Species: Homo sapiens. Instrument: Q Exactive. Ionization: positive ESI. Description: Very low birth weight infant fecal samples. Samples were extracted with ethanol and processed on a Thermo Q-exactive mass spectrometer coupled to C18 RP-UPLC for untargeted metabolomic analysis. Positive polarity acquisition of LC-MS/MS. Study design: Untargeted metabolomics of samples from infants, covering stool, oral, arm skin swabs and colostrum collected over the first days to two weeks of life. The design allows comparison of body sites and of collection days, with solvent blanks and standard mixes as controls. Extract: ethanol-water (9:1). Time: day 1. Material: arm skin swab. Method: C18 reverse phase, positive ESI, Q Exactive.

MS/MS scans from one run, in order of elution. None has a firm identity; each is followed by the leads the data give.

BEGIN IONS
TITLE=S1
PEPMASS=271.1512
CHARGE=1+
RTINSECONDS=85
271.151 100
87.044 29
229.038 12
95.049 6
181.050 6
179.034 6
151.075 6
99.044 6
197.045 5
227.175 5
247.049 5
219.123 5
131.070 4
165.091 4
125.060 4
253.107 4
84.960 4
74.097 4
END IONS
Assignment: Peaks explained: 95.049 C6H7O+, 87.044 C4H7O2+. Best ion formula, uncertain: C12H24NaO5+.

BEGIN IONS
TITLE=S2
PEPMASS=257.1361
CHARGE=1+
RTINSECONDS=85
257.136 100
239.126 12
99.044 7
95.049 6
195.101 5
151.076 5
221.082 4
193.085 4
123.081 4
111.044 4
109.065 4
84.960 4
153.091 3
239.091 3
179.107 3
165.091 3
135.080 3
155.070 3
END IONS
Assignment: Losses from the precursor: H2O to 239.126. Fragment formulas: 239.126 C11H20NaO4+, 151.076 C9H11O2+, 111.044 C6H7O2+, 109.065 C7H9O+, 99.044 C5H7O2+, 95.049 C6H7O+. Best ion formula, uncertain: C11H22NaO5+.

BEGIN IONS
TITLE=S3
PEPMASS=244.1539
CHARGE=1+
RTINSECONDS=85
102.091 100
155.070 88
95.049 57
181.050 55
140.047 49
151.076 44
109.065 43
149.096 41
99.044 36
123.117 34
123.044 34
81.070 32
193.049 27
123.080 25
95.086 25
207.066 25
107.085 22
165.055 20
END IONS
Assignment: Main product ions: 155.070 C8H11O3+, 151.076 C9H11O2+, 149.096 C10H13O+, 109.065 C7H9O+, 99.044 C5H7O2+, 95.049 C6H7O+. Best ion formula, uncertain: C12H22NO4+.

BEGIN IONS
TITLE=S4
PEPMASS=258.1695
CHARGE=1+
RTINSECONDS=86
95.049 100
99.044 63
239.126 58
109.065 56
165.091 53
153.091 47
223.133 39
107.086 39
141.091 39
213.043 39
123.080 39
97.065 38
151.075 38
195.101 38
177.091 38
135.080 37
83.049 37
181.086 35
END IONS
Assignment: Losses from the precursor: H2O + NH3 to 223.133. Best ion formula, uncertain: C13H24NO4+. A better scan would help confirm this.

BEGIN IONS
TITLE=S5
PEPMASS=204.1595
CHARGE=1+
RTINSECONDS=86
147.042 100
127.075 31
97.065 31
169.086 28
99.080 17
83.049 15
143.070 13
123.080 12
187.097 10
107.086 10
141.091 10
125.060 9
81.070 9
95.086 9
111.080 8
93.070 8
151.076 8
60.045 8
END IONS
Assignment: Main product ions: 127.075 C7H11O2+, 99.080 C6H11O+, 97.065 C6H9O+, 83.049 C5H7O+. Likely formula C10H18O3 ([M+NH4]+, ion C10H22NO3+). Much of the strong signal is not assigned to this ion.

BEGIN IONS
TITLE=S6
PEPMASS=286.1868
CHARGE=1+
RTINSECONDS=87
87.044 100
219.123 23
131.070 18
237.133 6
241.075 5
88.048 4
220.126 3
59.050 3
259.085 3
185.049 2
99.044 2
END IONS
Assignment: Assigned ions: 219.123 C10H19O5+, 131.070 C6H11O3+, 87.044 C4H7O2+. Best ion formula, uncertain: C11H28NO7+.
Ranked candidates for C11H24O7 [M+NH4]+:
  COC(O)COCCOCCOCCOCCO 0.15
  something else 0.85

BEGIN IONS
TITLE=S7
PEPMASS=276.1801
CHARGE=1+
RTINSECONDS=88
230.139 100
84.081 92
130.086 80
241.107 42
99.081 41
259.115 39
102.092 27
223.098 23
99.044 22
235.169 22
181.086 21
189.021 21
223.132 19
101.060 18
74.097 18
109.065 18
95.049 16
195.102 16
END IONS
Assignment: Losses from the precursor: C2H6O to 230.139. Ion formula C13H26NO5+; adduct and structure open. A better scan would help confirm this.

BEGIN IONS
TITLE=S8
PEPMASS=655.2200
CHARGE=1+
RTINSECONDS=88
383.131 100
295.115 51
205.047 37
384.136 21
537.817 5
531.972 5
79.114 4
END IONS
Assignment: Likely formula C28H40O16 ([M+Na]+, ion C28H40NaO16+). A better scan would help confirm this.

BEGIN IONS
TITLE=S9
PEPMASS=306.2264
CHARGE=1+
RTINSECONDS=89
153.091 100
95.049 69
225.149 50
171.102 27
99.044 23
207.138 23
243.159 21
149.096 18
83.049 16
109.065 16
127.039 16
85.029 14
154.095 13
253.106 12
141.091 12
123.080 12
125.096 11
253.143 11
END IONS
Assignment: Fragment formulas: 225.149 C13H21O3+, 153.091 C9H13O2+, 99.044 C5H7O2+, 95.049 C6H7O+. Best ion formula, uncertain: C15H32NO5+.

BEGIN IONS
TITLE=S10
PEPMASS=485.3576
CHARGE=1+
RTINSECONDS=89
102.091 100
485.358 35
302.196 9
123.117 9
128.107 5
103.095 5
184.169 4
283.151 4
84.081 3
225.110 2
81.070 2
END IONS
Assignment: Fragments: 302.196 C15H28NO5+, 128.107 C7H14NO+, 123.117 C9H15+, 102.091 C5H12NO+. Likely CC1(C)CC(OC(=O)CCC(=O)OC2CC(C)(C)N(CCO)C(C)(C)C2)CC(C)(C)N1CCO (C26H48N2O6, [M+H]+). Likely class: Piperidines.
Ranked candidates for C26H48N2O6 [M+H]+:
  CC1(C)CC(OC(=O)CCC(=O)OC2CC(C)(C)N(CCO)C(C)(C)C2)CC(C)(C)N1CCO 0.72
  CCON1C(C)(C)CC(OC(=O)CCC(=O)OC2CC(C)(C)N(OCC)C(C)(C)C2)CC1(C)C 0.04
  something else 0.24

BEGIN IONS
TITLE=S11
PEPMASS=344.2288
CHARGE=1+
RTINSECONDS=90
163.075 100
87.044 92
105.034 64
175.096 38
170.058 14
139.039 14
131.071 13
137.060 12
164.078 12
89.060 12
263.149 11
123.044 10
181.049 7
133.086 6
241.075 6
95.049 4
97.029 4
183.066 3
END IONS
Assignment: Fragment formulas: 175.096 C8H15O4+, 163.075 C10H11O2+, 105.034 C7H5O+, 87.044 C4H7O2+. Likely heptaethylene glycol, OCCOCCOCCOCCOCCOCCOCCO (C14H30O8, [M+NH4]+).
Ranked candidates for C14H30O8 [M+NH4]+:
  heptaethylene glycol, OCCOCCOCCOCCOCCOCCOCCO 0.70
  something else 0.30

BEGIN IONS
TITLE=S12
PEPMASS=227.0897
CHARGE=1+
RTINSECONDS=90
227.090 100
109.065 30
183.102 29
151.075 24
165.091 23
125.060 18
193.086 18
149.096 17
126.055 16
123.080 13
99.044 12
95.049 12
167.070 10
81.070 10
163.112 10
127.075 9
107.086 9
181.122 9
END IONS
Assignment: Likely formula C9H16O5 ([M+Na]+, ion C9H16NaO5+). This ion alone may not settle the call.

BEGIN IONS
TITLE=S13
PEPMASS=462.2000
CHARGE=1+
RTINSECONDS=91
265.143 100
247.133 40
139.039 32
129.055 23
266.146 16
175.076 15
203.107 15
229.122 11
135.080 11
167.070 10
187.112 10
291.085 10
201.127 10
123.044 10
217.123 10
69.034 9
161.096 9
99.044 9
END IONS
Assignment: Fragments with one fitting formula: 69.034 C4H5O+. No formula scored well. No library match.

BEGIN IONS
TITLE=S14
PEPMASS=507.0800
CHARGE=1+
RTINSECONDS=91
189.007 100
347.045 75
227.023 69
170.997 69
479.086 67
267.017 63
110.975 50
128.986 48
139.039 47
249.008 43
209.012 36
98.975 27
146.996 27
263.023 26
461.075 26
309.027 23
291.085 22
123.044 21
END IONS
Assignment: Reads as metal adduct ion.

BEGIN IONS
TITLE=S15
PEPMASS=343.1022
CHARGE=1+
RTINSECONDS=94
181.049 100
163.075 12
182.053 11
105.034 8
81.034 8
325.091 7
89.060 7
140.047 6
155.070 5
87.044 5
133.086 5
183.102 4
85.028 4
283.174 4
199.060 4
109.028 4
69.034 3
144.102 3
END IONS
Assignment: Losses from the precursor: C6H10O5 to 181.049. Main product ions: 181.049 C9H9O4+, 163.075 C10H11O2+, 105.034 C7H5O+, 81.034 C5H5O+. [M+H-H2O]+ of C15H20O10; a weak lead is COc1cc(C(=O)OCC2OC(O)C(O)C(O)C2O)cc(OC)c1O or something close to it. Likely class: Tannins.
Ranked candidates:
  COc1cc(C(=O)OCC2OC(O)C(O)C(O)C2O)cc(OC)c1O as [M+H-H2O]+ 0.55
  Benzoic acid + 1O, 2MeO, O-Hex, COc1cc(C(=O)OC2OC(CO)C(O)C(O)C2O)cc(OC)c1O as [M+H-H2O]+ 0.09
  COc1cc2cc(OC)c1OC1OC(COC2=O)C(O)C(O)C1O as [M+H]+ 0.03
  something else 0.33
